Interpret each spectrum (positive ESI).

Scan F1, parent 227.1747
227.1741 100 C12H23N2O2+ precursor
86.0959 41 C5H12N+
199.1815 14 C11H23N2O+
114.0906 12 C6H12NO+
154.1568 8
182.1499 7
143.1180 5 C7H15N2O+
183.1622 4
200.1821 4
181.1030 4
87.1006 4
198.0881 4
184.1611 3
106.0518 3
136.0754 3
182.1118 3
168.0633 3
156.1641 2
155.1628 2
154.0572 2
171.0525 2
108.0425 2 C6H6NO+
Assignment: C12H23N2O2+; most likely C12H22N2O2 as [M+H]+. No structure assigned. A better scan would help confirm this. RT = 2.9 min.
Structure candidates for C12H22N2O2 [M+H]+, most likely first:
  0.30 Cyclo(L-leucyl-leucyl), CC(C)CC1NC(=O)C(CC(C)C)NC1=O
  0.09 Cyclo-(Leu-Ile), CCC(C)C1N=C(O)C(CC(C)C)N=C1O
  0.05 cyclo(L-isoleucyl-isoleucyl), CCC(C)C1NC(=O)C(C(C)CC)NC1=O
  0.56 not listed

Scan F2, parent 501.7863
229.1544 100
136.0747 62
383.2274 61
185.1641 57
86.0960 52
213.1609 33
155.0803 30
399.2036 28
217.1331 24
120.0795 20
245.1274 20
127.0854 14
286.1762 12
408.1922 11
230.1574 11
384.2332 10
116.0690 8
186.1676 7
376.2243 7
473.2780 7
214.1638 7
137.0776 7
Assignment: Small ions: 116.0690 C5H10NO2+, 86.0960 C5H12N+. No confident formula. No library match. RT = 2.9 min

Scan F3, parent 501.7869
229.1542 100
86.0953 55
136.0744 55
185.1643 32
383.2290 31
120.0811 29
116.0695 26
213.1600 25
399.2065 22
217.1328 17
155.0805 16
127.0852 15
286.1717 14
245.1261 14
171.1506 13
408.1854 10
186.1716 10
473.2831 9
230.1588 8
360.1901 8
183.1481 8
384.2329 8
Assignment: Small ions: 171.1506 C9H19N2O+, 120.0811 C8H10N+, 116.0695 C5H10NO2+, 86.0953 C5H12N+. No confident formula. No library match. RT = 2.9 min

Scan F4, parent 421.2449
207.1126 100 C11H15N2O2+
151.1225 85 C9H15N2+
215.1388 68 C10H19N2O3+
179.1173 14 C10H15N2O+
208.1147 10
152.1249 8
216.1412 5
Assignment: C21H33N4O5+; most likely C21H32N4O5 as [M+H]+. No structure assigned. RT = 2.9 min

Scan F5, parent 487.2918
215.1388 100 C10H19N2O3+
188.1430 53 C13H18N+
273.1597 49 C16H21N2O2+
132.0804 46 C9H10N+
374.2070 42
487.2912 41 C26H39N4O5+ precursor
229.1342 16 C14H17N2O+
245.1656 15 C15H21N2O+
105.0690 11 C8H9+
116.0693 9 C5H10NO2+
216.1397 8
375.2119 8
272.1604 7 C12H22N3O4+
189.1464 6
120.0800 6 C8H10N+
130.0645 6 C9H8N+
441.2849 6 C25H37N4O3+
117.0581 5
133.0848 5
257.1309 5 C20H17+
145.0852 5 C7H13O3+
86.0948 5 C5H12N+
Assignment: C26H39N4O5+; most likely C26H38N4O5 as [M+H]+. No structure assigned. RT = 2.9 min

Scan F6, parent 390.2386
188.1431 100 C13H18N+
277.1542 99 C15H21N2O3+
390.2388 66 C21H32N3O4+ precursor
132.0800 48 C9H10N+
273.1578 34 C16H21N2O2+
245.1654 25 C15H21N2O+
120.0799 23 C8H10N+
278.1562 13
231.1475 9 C14H19N2O+
86.0947 9 C5H12N+
130.0658 8 C9H8N+
189.1452 8
105.0688 7 C8H9+
144.0823 6
274.1624 6
129.0697 5 C10H9+
131.0708 5 C6H11O3+
246.1714 5
Assignment: Ion formula probably C21H32N3O4+. RT = 3.0 min

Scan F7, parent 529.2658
255.1130 100 C15H15N2O2+
227.1176 82 C14H15N2O+
283.1073 52 C16H15N2O3+
130.0645 38 C9H8N+
229.1548 24 C11H21N2O3+
256.1156 17
228.1207 13
380.1601 11
284.1108 9
158.0600 5 C10H8NO+
131.0679 5
Assignment: Ion formula probably C27H37N4O7+. This ion alone may not settle the call. RT = 3.0 min

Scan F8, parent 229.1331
148.0755 100 C9H10NO+
108.0444 74 C6H6NO+
229.1323 69 C14H17N2O+ precursor
181.0971 25
211.1204 15 C14H15N2+
149.0803 12
109.0448 7
125.0741 6
150.0794 5
120.0403 4
133.0798 4
81.0638 4
93.0455 4 C5H5N2+
Assignment: C14H17N2O+; most likely C14H16N2O as [M+H]+. No structure assigned. A better scan would help confirm this. RT = 3.0 min

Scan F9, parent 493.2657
279.1329 100 C14H19N2O4+
194.1171 99 C11H16NO2+
223.1443 72 C12H19N2O2+
376.1868 33 C19H26N3O5+
348.1919 24
269.1496 17 C13H21N2O4+
493.2689 17 C24H37N4O7+ precursor
447.2600 15 C23H35N4O5+
280.1372 14
215.1398 13 C10H19N2O3+
195.1197 10
251.1405 10
224.1461 9
154.1219 8 C9H16NO+
377.1898 7
124.0750 6 C7H10NO+
349.1914 6 C22H25N2O2+
138.0538 6 C7H8NO2+
448.2645 4
229.1539 4 C11H21N2O3+
Assignment: C24H37N4O7+; most likely C24H36N4O7 as [M+H]+. No structure assigned. RT = 3.1 min

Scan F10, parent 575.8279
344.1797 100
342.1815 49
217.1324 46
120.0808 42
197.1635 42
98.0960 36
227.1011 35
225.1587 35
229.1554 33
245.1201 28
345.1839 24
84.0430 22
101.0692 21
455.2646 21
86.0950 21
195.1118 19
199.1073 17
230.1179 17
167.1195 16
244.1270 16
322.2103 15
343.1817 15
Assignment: Small ions: 120.0808 C8H10N+, 101.0692 C4H9N2O+, 98.0960 C6H12N+, 86.0950 C5H12N+. No confident formula. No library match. RT = 3.1 min

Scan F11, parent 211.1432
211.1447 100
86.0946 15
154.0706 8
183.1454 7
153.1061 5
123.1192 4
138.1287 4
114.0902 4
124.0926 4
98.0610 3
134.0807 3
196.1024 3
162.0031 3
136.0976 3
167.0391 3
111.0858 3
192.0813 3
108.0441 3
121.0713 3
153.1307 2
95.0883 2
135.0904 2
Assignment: Tentatively Cyclo(proline-leucine), CC(C)CC1NC(=O)C2CCCN2C1=O or a related isomer (C11H18N2O2, [M+H]+). RT = 3.1 min

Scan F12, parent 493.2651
194.1174 100 C11H16NO2+
279.1335 63 C14H19N2O4+
223.1434 48 C12H19N2O2+
348.1916 21
376.1852 19 C19H26N3O5+
195.1211 13
493.2679 12 C24H37N4O7+ precursor
280.1359 12
269.1492 12 C13H21N2O4+
447.2574 11 C23H35N4O5+
215.1383 9 C10H19N2O3+
224.1458 9
251.1397 6 C13H19N2O3+
124.0743 6 C7H10NO+
154.1201 6
138.0547 5 C7H8NO2+
377.1864 4
Assignment: C24H37N4O7+; most likely C24H36N4O7 as [M+H]+. No structure assigned. RT = 3.1 min

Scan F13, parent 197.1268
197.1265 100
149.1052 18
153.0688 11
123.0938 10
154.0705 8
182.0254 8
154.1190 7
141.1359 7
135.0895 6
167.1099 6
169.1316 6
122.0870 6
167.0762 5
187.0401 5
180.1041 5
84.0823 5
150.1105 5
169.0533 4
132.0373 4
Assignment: Ion formula probably C10H17N2O2+. A better scan would help confirm this. RT = 3.1 min

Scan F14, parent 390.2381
188.1436 100 C13H18N+
277.1546 95 C15H21N2O3+
132.0795 48 C9H10N+
390.2376 44 C21H32N3O4+ precursor
120.0799 34 C8H10N+
273.1587 26 C16H21N2O2+
232.0995 24
245.1661 24 C15H21N2O+
360.1422 16
189.1457 16
278.1588 14
388.1414 13
130.0627 12
118.0637 7 C8H8N+
231.0940 7
105.0691 7 C8H9+
129.0698 6 C10H9+
217.1697 6 C14H21N2+
231.1485 6 C14H19N2O+
117.0691 5 C9H9+
91.0505 5 C2H7N2O2+
93.0712 5 C7H9+
Assignment: Ion formula probably C21H32N3O4+. RT = 3.1 min

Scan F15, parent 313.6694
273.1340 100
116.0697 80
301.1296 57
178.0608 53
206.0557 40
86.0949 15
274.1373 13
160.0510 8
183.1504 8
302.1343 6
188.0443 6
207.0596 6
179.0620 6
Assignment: Small ions: 86.0949 C5H12N+. No confident formula. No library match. RT = 3.1 min

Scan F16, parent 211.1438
211.1429 100 C11H19N2O2+ precursor
86.0958 12 C5H12N+
183.1477 11 C10H19N2O+
98.0576 5
114.0914 4 C6H12NO+
164.1080 3 C10H14NO+
154.0749 3
155.1532 2 C9H19N2+
164.1446 2
194.1171 2 C11H16NO2+
195.0533 1
133.0821 1
166.9974 1
84.9597 1
163.9402 1
153.0673 1
192.1281 1
87.0981 1
105.0683 1 C8H9+
112.0243 1
127.0842 1
151.0415 1
Assignment: Tentatively Cyclo(proline-leucine), CC(C)CC1NC(=O)C2CCCN2C1=O or a related isomer (C11H18N2O2, [M+H]+). RT = 3.2 min.
Structure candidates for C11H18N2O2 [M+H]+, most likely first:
  0.57 Cyclo(proline-leucine), CC(C)CC1NC(=O)C2CCCN2C1=O
  0.05 CCCCC1NC(=O)C2CCCN2C1=O
  0.38 not listed

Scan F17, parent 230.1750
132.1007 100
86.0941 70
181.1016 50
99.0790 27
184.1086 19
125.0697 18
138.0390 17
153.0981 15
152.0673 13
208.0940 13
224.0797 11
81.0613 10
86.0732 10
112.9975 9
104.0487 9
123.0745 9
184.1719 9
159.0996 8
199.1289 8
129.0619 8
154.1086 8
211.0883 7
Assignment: C12H24NO3+; most likely C12H23NO3 as [M+H]+. No structure assigned. Much of the strong signal is not assigned to this ion. RT = 3.2 min

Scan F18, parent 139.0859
139.0848 100 C7H11N2O+ precursor
109.0600 11
121.0762 10 C7H9N2+
108.0714 6
98.0588 5 C5H8NO+
96.0695 5
Assignment: Ion formula probably C7H11N2O+. RT = 3.3 min

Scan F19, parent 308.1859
136.0746 100 C8H10NO+
182.0805 91 C9H12NO3+
165.0531 64 C9H9O3+
306.2190 25
123.0468 24
120.0799 23 C8H10N+
306.1757 18
153.1342 12
137.0754 11
120.0509 11
183.0856 11
171.0799 10
146.0603 8 C9H8NO+
182.0446 8 C8H8NO4+
263.1315 7
117.0367 7
279.2294 7
119.0431 7
138.1306 7
84.0799 6 C5H10N+
91.0548 6 C7H7+
195.0827 6
Assignment: [M+H]+ of C17H25NO4; probably Tyr-C8:0, CCCCCCCC(=O)NC(Cc1ccc(O)cc1)C(=O)O or a near isomer. RT = 3.3 min.
Structure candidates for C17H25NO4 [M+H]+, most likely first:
  0.43 Tyr-C8:0, CCCCCCCC(=O)NC(Cc1ccc(O)cc1)C(=O)O
  0.57 not listed

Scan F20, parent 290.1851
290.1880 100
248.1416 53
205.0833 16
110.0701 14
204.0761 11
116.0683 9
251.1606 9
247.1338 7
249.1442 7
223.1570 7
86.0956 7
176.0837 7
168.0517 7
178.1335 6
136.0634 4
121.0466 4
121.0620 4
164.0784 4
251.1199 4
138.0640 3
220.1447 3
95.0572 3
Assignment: Ion formula C16H24N3O2+; adduct and structure open. RT = 3.3 min

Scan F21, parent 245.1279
245.1257 100 C14H17N2O2+ precursor
120.0802 60 C8H10N+
154.0731 36
225.1216 13
211.0773 12
205.1265 12
199.0908 12
217.1087 11
170.0691 10
201.0077 9
183.0861 8
169.0826 8
98.0598 8 C5H8NO+
147.0810 8 C10H11O+
121.9863 7
134.0606 7 C8H8NO+
217.1386 7
125.0655 7
138.1247 7
170.0947 7 C12H12N+
181.0935 7
205.0368 7
Assignment: Tentatively cyclo(L-Phe-D-Pro), O=C1NC(Cc2ccccc2)C(=O)N2CCCC12 or a related isomer (C14H16N2O2, [M+H]+). Class: Carboxylic acids and derivatives. RT = 3.3 min.
Structure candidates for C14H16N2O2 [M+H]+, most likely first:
  0.57 cyclo(L-Phe-D-Pro), O=C1NC(Cc2ccccc2)C(=O)N2CCCC12
  0.06 3-benzyl-6-propan-2-ylidenepiperazine-2,5-dione, CC(C)=C1NC(=O)C(Cc2ccccc2)NC1=O
  0.37 not listed

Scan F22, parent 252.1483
130.0649 100 C9H8N+
252.1492 86 C16H18N3+ precursor
123.0914 84 C7H11N2+
124.0927 16
176.0827 8
240.0717 8
188.0879 8
148.0242 7
208.1638 7
244.0759 6
112.0233 6
99.0758 6
131.0673 6
125.0706 5
149.0573 5
178.1302 5
208.0706 5
84.9596 5
221.1109 5
133.9697 4
Assignment: C16H18N3+; most likely C16H17N3 as [M+H]+. No structure assigned. A better scan would help confirm this. RT = 3.4 min

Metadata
Source: Escherichia coli
Instrument: maXis 4G
Sample: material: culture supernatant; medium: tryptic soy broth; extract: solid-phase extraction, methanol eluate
Title: AMG Bloom Attack
Repository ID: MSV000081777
